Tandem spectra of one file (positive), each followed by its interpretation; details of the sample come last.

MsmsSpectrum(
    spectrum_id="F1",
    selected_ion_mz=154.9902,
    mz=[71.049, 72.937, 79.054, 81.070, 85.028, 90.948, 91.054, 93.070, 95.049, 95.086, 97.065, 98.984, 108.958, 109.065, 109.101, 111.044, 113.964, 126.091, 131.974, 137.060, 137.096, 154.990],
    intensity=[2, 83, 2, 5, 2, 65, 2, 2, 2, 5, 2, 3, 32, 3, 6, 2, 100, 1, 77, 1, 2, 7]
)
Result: Reads as inorganic or metal-containing ion. Estimated probability 0.80. RT = 10.5 min

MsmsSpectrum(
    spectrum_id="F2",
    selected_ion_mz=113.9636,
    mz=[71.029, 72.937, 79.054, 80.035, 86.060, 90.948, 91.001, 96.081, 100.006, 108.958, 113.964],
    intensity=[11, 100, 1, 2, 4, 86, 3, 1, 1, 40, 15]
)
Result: Probably not a sample metabolite as such: iron adduct ion, FeC2H4NO+. Estimated probability 0.97. RT = 10.5 min

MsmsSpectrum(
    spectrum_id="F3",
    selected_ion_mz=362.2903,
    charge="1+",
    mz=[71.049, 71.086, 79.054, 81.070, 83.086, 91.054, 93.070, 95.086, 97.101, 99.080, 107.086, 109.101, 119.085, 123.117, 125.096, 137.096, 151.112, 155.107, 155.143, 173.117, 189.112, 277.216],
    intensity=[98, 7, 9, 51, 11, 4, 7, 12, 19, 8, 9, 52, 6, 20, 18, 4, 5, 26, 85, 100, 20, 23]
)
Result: A weak lead: FA 19:1;O3, C19H36O5, [M+NH4]+. Estimated probability 0.65. RT = 10.6 min.
Fragment ions: 277.216 C18H29O2+ loss of CH11NO3; 189.112 C9H17O4+ loss of C10H23NO; 173.117 C9H17O3+ loss of C10H23NO2; 155.143 C10H19O+; 155.107 C9H15O2+; 151.112 C10H15O+; 125.096 C8H13O+; 123.117 C9H15+; 119.085 C9H11+; 109.101 C8H13+; 107.086 C8H11+; 99.080 C6H11O+; 97.101 C7H13+; 95.086 C7H11+; 93.070 C7H9+; 91.054 C7H7+; 83.086 C6H11+; 81.070 C6H9+; 79.054 C6H7+; 71.086 C5H11+; 71.049 C4H7O+

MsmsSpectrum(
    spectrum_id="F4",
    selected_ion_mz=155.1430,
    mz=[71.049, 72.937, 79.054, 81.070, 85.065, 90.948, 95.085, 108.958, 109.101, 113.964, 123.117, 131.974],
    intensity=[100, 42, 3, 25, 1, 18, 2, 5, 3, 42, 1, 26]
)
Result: C10H19O+; most likely C10H18O as [M+H]+. No structure assigned. Much of the strong signal is not assigned to this ion. RT = 10.6 min

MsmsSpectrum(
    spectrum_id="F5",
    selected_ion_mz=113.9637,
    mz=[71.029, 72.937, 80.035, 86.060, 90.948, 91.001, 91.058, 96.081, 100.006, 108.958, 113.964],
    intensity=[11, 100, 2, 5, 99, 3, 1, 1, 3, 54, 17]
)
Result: Probably not a sample metabolite as such: iron adduct ion, FeC2H4NO+. Estimated probability 0.97. RT = 10.7 min

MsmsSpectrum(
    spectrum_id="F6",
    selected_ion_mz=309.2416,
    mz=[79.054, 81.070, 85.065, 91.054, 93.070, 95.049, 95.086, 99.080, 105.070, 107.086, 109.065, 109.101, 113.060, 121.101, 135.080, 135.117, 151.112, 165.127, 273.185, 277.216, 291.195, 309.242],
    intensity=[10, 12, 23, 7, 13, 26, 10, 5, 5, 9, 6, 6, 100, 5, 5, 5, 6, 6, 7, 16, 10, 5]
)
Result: Ion formula C19H33O3+; adduct and structure open. This scan alone may not settle the call. Estimated probability 0.92. RT = 10.7 min.
Fragment ions: 309.242 C19H33O3+ precursor; 277.216 C18H29O2+ loss of CH4O; 165.127 C11H17O+ loss of C8H16O2; 151.112 C10H15O+ loss of C9H18O2; 135.117 C10H15+ loss of C9H18O3; 135.080 C9H11O+ loss of C10H22O2; 121.101 C9H13+ loss of C10H20O3; 113.060 C6H9O2+ loss of C13H24O; 109.101 C8H13+; 109.065 C7H9O+; 107.086 C8H11+; 105.070 C8H9+; 99.080 C6H11O+; 95.086 C7H11+; 95.049 C6H7O+; 93.070 C7H9+; 91.054 C7H7+; 85.065 C5H9O+; 81.070 C6H9+; 79.054 C6H7+

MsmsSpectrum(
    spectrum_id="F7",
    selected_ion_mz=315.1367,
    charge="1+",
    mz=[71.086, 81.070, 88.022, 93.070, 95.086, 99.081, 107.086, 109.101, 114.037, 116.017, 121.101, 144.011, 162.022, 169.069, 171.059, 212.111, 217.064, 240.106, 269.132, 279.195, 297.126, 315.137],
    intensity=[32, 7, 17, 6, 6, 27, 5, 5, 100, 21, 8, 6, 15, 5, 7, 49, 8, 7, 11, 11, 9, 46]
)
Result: Losses from the precursor: CH2O2 to 269.132. Candidate ion formulas, none certain: C14H23N2O4S+ 0.86. The first would be C14H22N2O4S as [M+H]+. If C14H23N2O4S+: main product ions: 297.126 C14H21N2O3S+, 269.132 C13H21N2O2S+, 240.106 C12H18NO2S+, 217.064 C8H13N2O3S+, 212.111 C11H18NOS+, 171.059 C7H11N2OS+, 169.069 C9H13OS+, 162.022 C5H8NO3S+, 144.011 C5H6NO2S+, 121.101 C9H13+, 116.017 C4H6NOS+, 114.037 C5H8NS+, 109.101 C8H13+, 107.086 C8H11+, 99.081 C6H11O+, 95.086 C7H11+, 93.070 C7H9+, 88.022 C3H6NS+, 81.070 C6H9+, 71.086 C5H11+. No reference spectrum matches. RT = 10.7 min

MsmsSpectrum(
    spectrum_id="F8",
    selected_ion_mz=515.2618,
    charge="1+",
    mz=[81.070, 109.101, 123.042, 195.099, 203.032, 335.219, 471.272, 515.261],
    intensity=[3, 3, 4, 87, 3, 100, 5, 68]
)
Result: C27H40NaO8+; most likely C27H40O8 as [M+Na]+. No structure assigned. Estimated probability 0.86. RT = 10.8 min.
Fragment ions: 515.261 C27H40NaO8+ precursor; 471.272 C26H40NaO6+ loss of CO2; 335.219 C18H32NaO4+ loss of C9H8O4; 195.099 C9H16NaO3+

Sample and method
Source: Solanum lycopersicum
MS platform: Q Exactive
Study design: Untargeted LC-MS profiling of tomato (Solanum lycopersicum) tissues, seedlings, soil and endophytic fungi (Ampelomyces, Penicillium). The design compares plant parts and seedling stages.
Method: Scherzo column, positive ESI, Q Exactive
Material: Seed
Extract: methanol-water (1:1)
Dataset: Tomato Endophyte Positive Mode
